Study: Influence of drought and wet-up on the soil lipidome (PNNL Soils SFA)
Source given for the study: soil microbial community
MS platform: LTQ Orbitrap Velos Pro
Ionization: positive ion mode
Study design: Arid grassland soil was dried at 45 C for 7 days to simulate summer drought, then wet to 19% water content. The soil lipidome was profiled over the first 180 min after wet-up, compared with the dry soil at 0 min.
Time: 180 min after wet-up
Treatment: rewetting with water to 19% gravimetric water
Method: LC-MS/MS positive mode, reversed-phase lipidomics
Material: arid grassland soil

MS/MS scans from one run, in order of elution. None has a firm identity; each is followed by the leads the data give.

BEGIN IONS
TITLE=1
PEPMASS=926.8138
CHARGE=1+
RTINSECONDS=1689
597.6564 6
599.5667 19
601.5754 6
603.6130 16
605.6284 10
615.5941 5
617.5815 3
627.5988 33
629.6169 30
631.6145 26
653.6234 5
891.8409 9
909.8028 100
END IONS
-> Tentative composition C59H108NO6+.

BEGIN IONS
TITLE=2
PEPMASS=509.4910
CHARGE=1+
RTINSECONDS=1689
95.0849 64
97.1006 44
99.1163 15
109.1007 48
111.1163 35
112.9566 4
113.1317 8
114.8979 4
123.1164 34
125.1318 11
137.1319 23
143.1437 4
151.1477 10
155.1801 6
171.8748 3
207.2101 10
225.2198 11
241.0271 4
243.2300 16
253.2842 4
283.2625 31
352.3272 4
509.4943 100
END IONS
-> Tentative composition C33H65O3+.

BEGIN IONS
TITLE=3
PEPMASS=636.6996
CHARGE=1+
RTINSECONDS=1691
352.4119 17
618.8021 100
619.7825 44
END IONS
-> Reads as inorganic or metal-containing ion. A better scan would help confirm this.
